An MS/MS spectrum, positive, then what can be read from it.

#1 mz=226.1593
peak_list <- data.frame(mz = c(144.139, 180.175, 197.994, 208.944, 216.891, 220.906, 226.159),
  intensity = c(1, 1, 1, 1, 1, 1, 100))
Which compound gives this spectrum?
The ion is C16H20N+. This scan alone may not settle the call. Collision energy 20.

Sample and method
Source given for the study: Homo sapiens
Dataset: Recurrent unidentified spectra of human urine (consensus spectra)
